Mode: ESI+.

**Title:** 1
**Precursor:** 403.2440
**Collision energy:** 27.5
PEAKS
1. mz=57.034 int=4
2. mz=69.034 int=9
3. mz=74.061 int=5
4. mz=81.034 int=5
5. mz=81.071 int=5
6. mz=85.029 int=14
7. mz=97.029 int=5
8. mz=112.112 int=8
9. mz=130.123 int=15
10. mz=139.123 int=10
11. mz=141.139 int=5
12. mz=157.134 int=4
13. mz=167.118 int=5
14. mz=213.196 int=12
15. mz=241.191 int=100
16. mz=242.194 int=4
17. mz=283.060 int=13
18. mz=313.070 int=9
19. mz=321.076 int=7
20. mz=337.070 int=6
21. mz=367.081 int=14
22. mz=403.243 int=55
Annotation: Formula candidates: C19H35N2O7+ (48% of fragment height). Precursor loses C6H10O5 to 241.191. Small ions: 141.139 C8H17N2+, 139.123 C8H15N2+, 130.123 C7H16NO+, 112.112 C7H14N+, 97.029 C5H5O2+.

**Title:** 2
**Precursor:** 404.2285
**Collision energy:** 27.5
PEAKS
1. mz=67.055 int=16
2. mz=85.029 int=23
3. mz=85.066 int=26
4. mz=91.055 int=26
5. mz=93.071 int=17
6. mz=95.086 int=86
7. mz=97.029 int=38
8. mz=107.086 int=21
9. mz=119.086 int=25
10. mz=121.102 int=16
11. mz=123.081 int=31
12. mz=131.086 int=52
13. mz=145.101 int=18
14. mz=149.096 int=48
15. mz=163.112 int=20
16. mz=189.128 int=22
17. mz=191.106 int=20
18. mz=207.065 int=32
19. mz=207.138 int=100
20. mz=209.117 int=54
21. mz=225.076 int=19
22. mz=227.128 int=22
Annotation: C19H34NO8+; most likely C19H30O8 as [M+NH4]+. No structure assigned.
Chance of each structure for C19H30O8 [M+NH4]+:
- CC(=O)C=CC12OC1(C)CC(OC1OC(CO)C(O)C(O)C1O)CC2(C)C, p=19%
- Sonchuionoside C, CC(=O)C=CC1=C(C)C(O)C(OC2OC(CO)C(O)C(O)C2O)CC1(C)C, p=7%
- CC(=O)C=CC1=C(C)C(OC2OC(CO)C(O)C(O)C2O)C(O)CC1(C)C, p=7%
- none of these, p=67%
Peaks:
- 67.055 = C5H7+
- 85.029 = C4H5O2+
- 85.066 = C5H9O+
- 91.055 = C7H7+
- 93.071 = C7H9+
- 95.086 = C7H11+
- 97.029 = C5H5O2+
- 107.086 = C8H11+
- 119.086 = C9H11+
- 121.102 = C9H13+
- 123.081 = C8H11O+
- 131.086 = C10H11+
- 145.101 = C11H13+
- 149.096 = C10H13O+
- 163.112 = C11H15O+
- 189.128 = C13H17O+
- 191.106 = C12H15O2+
- 207.065 = C11H11O4+
- 207.138 = C13H19O2+
- 209.117 = C12H17O3+
- 227.128 = C12H19O4+

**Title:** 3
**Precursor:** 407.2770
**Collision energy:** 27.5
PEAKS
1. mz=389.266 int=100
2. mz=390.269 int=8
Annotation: Formula candidates: C22H40NaO5+ (77% of fragment height). Top candidate: [M+Na]+ of C22H40O5. Precursor loses H2O to 389.266.

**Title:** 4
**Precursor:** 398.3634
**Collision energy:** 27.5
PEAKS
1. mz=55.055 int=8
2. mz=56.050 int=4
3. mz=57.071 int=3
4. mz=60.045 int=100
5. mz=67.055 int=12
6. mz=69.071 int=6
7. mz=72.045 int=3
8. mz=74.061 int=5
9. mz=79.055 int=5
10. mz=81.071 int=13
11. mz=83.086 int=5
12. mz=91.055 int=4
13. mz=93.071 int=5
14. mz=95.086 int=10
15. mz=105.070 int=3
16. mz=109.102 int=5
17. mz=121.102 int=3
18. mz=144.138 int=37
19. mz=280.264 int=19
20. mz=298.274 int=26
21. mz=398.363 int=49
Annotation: Probably Cer 24:1;O2, C24H47NO3, as [M+H]+.
Peaks:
- 55.055 = C4H7+
- 60.045 = C2H6NO+
- 67.055 = C5H7+
- 69.071 = C5H9+
- 74.061 = C3H8NO+
- 79.055 = C6H7+
- 81.071 = C6H9+
- 83.086 = C6H11+
- 93.071 = C7H9+
- 95.086 = C7H11+
- 109.102 = C8H13+
- 144.138 = C8H18NO+
- 280.264 = C18H34NO+
- 298.274 = C18H36NO2+
- 398.363 = C24H48NO3+ (precursor)

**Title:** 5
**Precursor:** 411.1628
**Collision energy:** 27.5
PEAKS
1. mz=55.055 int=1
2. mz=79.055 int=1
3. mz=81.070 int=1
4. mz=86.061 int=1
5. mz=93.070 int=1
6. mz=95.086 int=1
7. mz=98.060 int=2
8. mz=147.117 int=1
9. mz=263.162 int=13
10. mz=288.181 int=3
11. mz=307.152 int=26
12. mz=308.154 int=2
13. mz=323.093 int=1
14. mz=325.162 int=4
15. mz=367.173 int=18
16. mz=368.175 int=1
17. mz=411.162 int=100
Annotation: Best ion formula, uncertain: C18H28NaO9+.
Peaks:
- 93.070 = C7H9+
- 263.162 = C14H24NaO3+
- 307.152 = C15H24NaO5+
- 325.162 = C15H26NaO6+ loss of C3H2O3
- 367.173 = C17H28NaO7+ loss of CO2
- 411.162 = C18H28NaO9+ (precursor)

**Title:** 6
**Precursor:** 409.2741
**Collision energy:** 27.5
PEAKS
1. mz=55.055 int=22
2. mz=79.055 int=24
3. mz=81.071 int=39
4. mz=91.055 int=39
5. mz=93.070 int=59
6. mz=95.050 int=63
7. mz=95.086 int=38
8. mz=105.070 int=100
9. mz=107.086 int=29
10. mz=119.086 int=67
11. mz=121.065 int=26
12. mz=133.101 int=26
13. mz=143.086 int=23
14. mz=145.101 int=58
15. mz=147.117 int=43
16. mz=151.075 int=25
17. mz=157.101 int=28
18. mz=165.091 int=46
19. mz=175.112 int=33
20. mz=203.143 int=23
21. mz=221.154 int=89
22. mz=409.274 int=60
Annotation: C27H37O3+; most likely C27H36O3 as [M+H]+. No structure assigned. Class: Prenol lipids.
Chance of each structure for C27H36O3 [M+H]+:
- Apo-10'-violaxanthal, CC(C=CC=O)=CC=CC=C(C)C=CC=C(C)C=CC12OC1(C)CC(O)CC2(C)C, p=23%
- CC(C=CC=O)=CC=CC=C(C)C=CC=C(C)C1C=C2C(C)(C)CC(O)CC2(C)O1 (in silico), p=5%
- CC(=O)CCCC(C)(C)C(=O)C=CC(C)=CC=CC(C)=CC=CC=C(C)C=CC=O, p=3%
- none of these, p=69%
Peaks:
- 55.055 = C4H7+
- 79.055 = C6H7+
- 81.071 = C6H9+
- 91.055 = C7H7+
- 93.070 = C7H9+
- 95.050 = C6H7O+
- 95.086 = C7H11+
- 105.070 = C8H9+
- 107.086 = C8H11+
- 119.086 = C9H11+
- 121.065 = C8H9O+
- 133.101 = C10H13+
- 143.086 = C11H11+
- 145.101 = C11H13+
- 147.117 = C11H15+
- 151.075 = C9H11O2+
- 157.101 = C12H13+
- 165.091 = C10H13O2+
- 175.112 = C12H15O+
- 203.143 = C14H19O+
- 221.154 = C14H21O2+
- 409.274 = C27H37O3+ (precursor)

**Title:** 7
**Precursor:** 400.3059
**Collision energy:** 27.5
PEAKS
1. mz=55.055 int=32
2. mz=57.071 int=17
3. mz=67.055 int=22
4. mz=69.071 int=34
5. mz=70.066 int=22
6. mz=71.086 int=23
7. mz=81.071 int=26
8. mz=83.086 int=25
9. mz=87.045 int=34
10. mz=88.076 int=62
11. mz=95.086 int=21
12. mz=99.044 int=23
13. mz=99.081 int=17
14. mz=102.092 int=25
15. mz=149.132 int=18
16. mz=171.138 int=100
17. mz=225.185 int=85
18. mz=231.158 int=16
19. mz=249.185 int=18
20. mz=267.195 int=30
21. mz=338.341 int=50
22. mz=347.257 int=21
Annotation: Best ion formula, uncertain: C22H42NO5+.
Peaks:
- 55.055 = C4H7+
- 57.071 = C4H9+
- 67.055 = C5H7+
- 69.071 = C5H9+
- 71.086 = C5H11+
- 81.071 = C6H9+
- 83.086 = C6H11+
- 87.045 = C4H7O2+
- 95.086 = C7H11+
- 99.044 = C5H7O2+
- 99.081 = C6H11O+
- 149.132 = C11H17+
- 171.138 = C10H19O2+
- 225.185 = C14H25O2+
- 267.195 = C16H27O3+

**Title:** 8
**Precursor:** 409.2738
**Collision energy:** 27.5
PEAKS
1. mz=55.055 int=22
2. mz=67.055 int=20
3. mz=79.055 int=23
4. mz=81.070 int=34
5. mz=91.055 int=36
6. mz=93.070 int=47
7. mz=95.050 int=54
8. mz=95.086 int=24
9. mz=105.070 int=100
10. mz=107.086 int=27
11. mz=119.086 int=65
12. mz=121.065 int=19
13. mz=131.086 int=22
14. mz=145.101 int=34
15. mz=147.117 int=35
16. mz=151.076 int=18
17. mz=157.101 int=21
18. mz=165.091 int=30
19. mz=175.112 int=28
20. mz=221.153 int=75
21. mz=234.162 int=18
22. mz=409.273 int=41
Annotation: C27H37O3+; most likely C27H36O3 as [M+H]+. No structure assigned.
Chance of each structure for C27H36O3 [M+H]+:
- Apo-10'-violaxanthal, CC(C=CC=O)=CC=CC=C(C)C=CC=C(C)C=CC12OC1(C)CC(O)CC2(C)C, p=23%
- CC(C=CC=O)=CC=CC=C(C)C=CC=C(C)C1C=C2C(C)(C)CC(O)CC2(C)O1 (in silico), p=5%
- CC(=O)CCCC(C)(C)C(=O)C=CC(C)=CC=CC(C)=CC=CC=C(C)C=CC=O, p=3%
- none of these, p=69%
Peaks:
- 55.055 = C4H7+
- 67.055 = C5H7+
- 79.055 = C6H7+
- 81.070 = C6H9+
- 91.055 = C7H7+
- 93.070 = C7H9+
- 95.050 = C6H7O+
- 95.086 = C7H11+
- 105.070 = C8H9+
- 107.086 = C8H11+
- 119.086 = C9H11+
- 121.065 = C8H9O+
- 131.086 = C10H11+
- 145.101 = C11H13+
- 147.117 = C11H15+
- 151.076 = C9H11O2+
- 157.101 = C12H13+
- 165.091 = C10H13O2+
- 175.112 = C12H15O+
- 221.153 = C14H21O2+
- 234.162 = C15H22O2+•
- 409.273 = C27H37O3+ (precursor)

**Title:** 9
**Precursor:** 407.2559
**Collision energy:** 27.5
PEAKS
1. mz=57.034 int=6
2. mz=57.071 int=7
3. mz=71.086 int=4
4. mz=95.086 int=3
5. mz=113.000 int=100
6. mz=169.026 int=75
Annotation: C20H40O6P+; most likely C20H39O6P as [M+H]+. No structure assigned. Class: Glycerophospholipids.
Chance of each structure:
- CCCCCCCCCCCCCCCC(=O)OCC1COP(=O)(OC)O1 as [M+H]+ (in silico), p=16%
- CCCCCCCCCCCCCCCC(=O)OCC(O)COP(=O)(O)OC as [M+H-H2O]+, p=9%
- none of these, p=75%
Peaks:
- 57.034 = C3H5O+
- 57.071 = C4H9+
- 71.086 = C5H11+
- 113.000 = CH6O4P+
- 169.026 = C4H10O5P+

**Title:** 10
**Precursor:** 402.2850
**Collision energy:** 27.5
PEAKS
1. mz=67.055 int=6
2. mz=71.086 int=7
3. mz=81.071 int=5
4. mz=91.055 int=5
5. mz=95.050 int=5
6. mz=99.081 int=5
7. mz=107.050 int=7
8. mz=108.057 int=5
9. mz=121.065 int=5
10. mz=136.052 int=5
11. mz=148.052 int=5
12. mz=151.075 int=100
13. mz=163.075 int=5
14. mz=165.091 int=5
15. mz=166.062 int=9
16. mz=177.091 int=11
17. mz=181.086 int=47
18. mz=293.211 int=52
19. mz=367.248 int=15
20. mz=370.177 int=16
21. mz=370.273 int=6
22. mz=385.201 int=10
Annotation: Best ion formula, uncertain: C21H40NO6+.
Peaks:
- 67.055 = C5H7+
- 71.086 = C5H11+
- 81.071 = C6H9+
- 91.055 = C7H7+
- 95.050 = C6H7O+
- 99.081 = C6H11O+
- 107.050 = C7H7O+
- 121.065 = C8H9O+
- 151.075 = C9H11O2+
- 163.075 = C10H11O2+
- 165.091 = C10H13O2+
- 177.091 = C11H13O2+
- 181.086 = C10H13O3+
- 293.211 = C18H29O3+
- 367.248 = C21H35O5+ loss of H2O + NH3

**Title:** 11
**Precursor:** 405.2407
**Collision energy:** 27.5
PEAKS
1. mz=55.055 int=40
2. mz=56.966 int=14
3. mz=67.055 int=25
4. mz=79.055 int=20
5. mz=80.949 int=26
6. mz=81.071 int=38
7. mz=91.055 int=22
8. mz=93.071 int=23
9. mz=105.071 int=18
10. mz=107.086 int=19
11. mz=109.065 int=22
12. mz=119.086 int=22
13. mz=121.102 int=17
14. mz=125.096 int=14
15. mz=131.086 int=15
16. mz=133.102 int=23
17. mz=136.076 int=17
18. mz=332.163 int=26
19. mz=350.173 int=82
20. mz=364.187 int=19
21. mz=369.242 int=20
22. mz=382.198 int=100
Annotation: Small ions: 136.076 C8H10NO+, 133.102 C10H13+, 131.086 C10H11+, 125.096 C8H13O+, 121.102 C9H13+, 119.086 C9H11+, 109.065 C7H9O+.

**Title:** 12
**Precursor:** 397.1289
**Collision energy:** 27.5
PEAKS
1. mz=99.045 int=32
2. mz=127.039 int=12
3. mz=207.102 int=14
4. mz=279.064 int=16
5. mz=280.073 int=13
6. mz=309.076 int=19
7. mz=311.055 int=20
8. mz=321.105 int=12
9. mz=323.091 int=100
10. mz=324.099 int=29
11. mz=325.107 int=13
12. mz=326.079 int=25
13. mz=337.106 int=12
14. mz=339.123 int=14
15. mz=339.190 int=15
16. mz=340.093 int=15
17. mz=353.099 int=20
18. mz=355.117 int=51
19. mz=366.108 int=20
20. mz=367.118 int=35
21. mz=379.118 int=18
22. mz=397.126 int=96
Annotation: Precursor loses H2O to 379.118, CH2O to 367.118. Small ions: 127.039 C6H7O3+, 99.045 C5H7O2+.

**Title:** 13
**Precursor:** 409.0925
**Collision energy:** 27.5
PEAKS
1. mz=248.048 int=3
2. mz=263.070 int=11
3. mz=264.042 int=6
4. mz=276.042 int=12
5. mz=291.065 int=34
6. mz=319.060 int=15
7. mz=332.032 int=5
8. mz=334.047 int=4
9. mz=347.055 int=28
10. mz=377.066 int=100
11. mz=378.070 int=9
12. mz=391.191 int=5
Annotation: Formula candidates: C22H17O8+ (78% of fragment height). Top candidate: [M+H]+ of C22H16O8. Assuming C22H17O8+: fragment formulas: 377.066 C21H13O7+, 347.055 C20H11O6+, 319.060 C19H11O5+, 291.065 C18H11O4+, 263.070 C17H11O3+. Precursor loses CH4O to 377.066.

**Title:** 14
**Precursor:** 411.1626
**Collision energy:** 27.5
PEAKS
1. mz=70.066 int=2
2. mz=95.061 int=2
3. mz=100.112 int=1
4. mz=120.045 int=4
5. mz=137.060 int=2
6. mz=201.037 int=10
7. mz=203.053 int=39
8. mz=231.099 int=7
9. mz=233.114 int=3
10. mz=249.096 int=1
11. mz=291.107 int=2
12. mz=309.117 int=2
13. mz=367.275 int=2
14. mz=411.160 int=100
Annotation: Formula candidates: C16H23N6O7+ (89% of fragment height). Precursor loses C6H12O6 to 231.099. Small ions: 95.061 C5H7N2+, 70.066 C4H8N+.

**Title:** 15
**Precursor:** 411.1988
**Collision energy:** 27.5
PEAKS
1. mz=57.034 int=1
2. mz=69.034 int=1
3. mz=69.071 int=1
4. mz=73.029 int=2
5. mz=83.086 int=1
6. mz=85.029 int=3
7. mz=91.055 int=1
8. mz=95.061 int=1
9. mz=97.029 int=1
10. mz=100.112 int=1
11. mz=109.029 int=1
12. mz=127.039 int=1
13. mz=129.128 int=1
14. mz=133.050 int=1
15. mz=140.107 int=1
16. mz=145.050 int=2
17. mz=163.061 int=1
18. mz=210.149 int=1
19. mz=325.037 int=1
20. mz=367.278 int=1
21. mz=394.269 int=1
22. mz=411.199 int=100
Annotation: Small ions: 145.050 C6H9O4+, 140.107 C8H14NO+, 133.050 C5H9O4+, 129.128 C8H17O+, 127.039 C6H7O3+, 109.029 C6H5O2+, 100.112 C6H14N+, 97.029 C5H5O2+, 91.055 C7H7+, 85.029 C4H5O2+, 83.086 C6H11+.

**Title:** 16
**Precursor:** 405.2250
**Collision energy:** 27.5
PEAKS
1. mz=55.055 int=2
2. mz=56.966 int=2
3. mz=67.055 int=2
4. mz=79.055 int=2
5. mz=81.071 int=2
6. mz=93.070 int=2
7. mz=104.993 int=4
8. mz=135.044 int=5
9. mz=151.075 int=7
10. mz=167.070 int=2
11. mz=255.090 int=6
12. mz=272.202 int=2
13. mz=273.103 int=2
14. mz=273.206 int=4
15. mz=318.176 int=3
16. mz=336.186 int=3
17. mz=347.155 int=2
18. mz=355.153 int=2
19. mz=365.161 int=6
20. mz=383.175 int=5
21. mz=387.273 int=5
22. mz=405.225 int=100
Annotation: Best ion formula, uncertain: C21H34NaO6+.

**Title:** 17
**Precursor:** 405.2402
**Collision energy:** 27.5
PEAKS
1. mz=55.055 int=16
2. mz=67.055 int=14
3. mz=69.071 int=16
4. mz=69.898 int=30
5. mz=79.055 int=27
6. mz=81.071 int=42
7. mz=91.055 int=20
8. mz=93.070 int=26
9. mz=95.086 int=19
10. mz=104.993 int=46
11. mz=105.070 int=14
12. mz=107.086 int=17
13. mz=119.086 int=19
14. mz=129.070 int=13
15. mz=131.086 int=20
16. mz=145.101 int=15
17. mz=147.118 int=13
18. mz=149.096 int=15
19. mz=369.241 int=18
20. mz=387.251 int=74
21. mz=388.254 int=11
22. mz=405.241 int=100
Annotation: Small ions: 149.096 C10H13O+, 147.118 C11H15+, 145.101 C11H13+, 131.086 C10H11+, 129.070 C10H9+, 119.086 C9H11+, 107.086 C8H11+, 105.070 C8H9+, 95.086 C7H11+, 93.070 C7H9+, 91.055 C7H7+.

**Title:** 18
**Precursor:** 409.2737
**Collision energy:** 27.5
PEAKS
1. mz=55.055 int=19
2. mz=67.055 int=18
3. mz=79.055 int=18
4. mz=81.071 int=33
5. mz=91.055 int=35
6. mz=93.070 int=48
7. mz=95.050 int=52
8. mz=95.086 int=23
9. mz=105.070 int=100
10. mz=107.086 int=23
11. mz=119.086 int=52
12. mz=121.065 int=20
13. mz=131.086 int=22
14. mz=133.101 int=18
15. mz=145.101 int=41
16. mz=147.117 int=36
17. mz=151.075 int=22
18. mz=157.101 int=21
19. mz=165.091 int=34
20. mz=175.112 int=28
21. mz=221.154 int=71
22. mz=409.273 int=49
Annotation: C27H37O3+; most likely C27H36O3 as [M+H]+. No structure assigned. Class: Prenol lipids.
Chance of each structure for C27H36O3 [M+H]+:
- Apo-10'-violaxanthal, CC(C=CC=O)=CC=CC=C(C)C=CC=C(C)C=CC12OC1(C)CC(O)CC2(C)C, p=23%
- CC(C=CC=O)=CC=CC=C(C)C=CC=C(C)C1C=C2C(C)(C)CC(O)CC2(C)O1 (in silico), p=5%
- CC(=O)CCCC(C)(C)C(=O)C=CC(C)=CC=CC(C)=CC=CC=C(C)C=CC=O, p=3%
- none of these, p=69%
Peaks:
- 55.055 = C4H7+
- 67.055 = C5H7+
- 79.055 = C6H7+
- 81.071 = C6H9+
- 91.055 = C7H7+
- 93.070 = C7H9+
- 95.050 = C6H7O+
- 95.086 = C7H11+
- 105.070 = C8H9+
- 107.086 = C8H11+
- 119.086 = C9H11+
- 121.065 = C8H9O+
- 131.086 = C10H11+
- 133.101 = C10H13+
- 145.101 = C11H13+
- 147.117 = C11H15+
- 151.075 = C9H11O2+
- 157.101 = C12H13+
- 165.091 = C10H13O2+
- 175.112 = C12H15O+
- 221.154 = C14H21O2+
- 409.273 = C27H37O3+ (precursor)

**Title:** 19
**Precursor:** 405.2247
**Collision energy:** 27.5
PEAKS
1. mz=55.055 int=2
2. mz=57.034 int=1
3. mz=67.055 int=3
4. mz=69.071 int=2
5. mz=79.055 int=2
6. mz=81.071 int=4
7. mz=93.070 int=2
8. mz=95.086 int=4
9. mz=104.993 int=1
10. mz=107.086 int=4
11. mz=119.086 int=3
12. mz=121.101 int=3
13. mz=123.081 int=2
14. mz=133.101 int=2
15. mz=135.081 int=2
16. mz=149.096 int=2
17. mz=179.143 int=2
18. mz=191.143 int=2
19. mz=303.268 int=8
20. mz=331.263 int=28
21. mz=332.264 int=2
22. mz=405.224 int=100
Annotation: Small ions: 149.096 C10H13O+, 135.081 C9H11O+, 133.101 C10H13+, 123.081 C8H11O+, 121.101 C9H13+, 119.086 C9H11+, 107.086 C8H11+, 95.086 C7H11+, 93.070 C7H9+.

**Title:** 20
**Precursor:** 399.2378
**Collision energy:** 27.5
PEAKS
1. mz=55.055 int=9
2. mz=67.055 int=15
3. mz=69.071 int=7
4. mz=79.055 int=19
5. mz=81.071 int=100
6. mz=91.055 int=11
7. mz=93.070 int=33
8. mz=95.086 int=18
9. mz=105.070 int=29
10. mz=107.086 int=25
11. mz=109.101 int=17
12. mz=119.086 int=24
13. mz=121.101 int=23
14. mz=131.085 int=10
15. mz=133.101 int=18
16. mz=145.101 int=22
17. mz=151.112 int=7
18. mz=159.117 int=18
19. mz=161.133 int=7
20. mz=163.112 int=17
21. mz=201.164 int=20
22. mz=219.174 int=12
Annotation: C21H35O7+; most likely C21H34O7 as [M+H]+. No structure assigned.
Peaks:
- 55.055 = C4H7+
- 67.055 = C5H7+
- 69.071 = C5H9+
- 79.055 = C6H7+
- 81.071 = C6H9+
- 91.055 = C7H7+
- 93.070 = C7H9+
- 95.086 = C7H11+
- 105.070 = C8H9+
- 107.086 = C8H11+
- 109.101 = C8H13+
- 119.086 = C9H11+
- 121.101 = C9H13+
- 131.085 = C10H11+
- 133.101 = C10H13+
- 145.101 = C11H13+
- 151.112 = C10H15O+
- 159.117 = C12H15+
- 161.133 = C12H17+
- 163.112 = C11H15O+
- 201.164 = C15H21+
- 219.174 = C15H23O+

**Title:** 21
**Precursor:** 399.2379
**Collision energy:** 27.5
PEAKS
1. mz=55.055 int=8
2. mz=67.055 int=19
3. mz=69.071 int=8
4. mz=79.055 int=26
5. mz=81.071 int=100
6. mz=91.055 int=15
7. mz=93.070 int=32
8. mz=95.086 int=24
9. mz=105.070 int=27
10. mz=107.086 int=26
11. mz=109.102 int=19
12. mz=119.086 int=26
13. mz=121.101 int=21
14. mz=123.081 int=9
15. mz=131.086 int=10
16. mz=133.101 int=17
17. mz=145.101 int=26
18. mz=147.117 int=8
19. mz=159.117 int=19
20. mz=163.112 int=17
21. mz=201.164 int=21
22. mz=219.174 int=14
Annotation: C21H35O7+; most likely C21H34O7 as [M+H]+. No structure assigned.
Peaks:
- 55.055 = C4H7+
- 67.055 = C5H7+
- 69.071 = C5H9+
- 79.055 = C6H7+
- 81.071 = C6H9+
- 91.055 = C7H7+
- 93.070 = C7H9+
- 95.086 = C7H11+
- 105.070 = C8H9+
- 107.086 = C8H11+
- 109.102 = C8H13+
- 119.086 = C9H11+
- 121.101 = C9H13+
- 123.081 = C8H11O+
- 131.086 = C10H11+
- 133.101 = C10H13+
- 145.101 = C11H13+
- 147.117 = C11H15+
- 159.117 = C12H15+
- 163.112 = C11H15O+
- 201.164 = C15H21+
- 219.174 = C15H23O+

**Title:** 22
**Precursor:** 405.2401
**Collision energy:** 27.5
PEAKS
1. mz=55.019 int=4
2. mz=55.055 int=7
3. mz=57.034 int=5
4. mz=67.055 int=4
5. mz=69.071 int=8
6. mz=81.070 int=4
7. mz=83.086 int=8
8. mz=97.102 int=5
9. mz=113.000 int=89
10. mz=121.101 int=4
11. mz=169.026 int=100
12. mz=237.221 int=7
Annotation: Formula candidates: C20H38O6P+ (59% of fragment height).

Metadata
Organism listed for the study: Rostellularia procumbens
Mass spectrometer: Q Exactive
Data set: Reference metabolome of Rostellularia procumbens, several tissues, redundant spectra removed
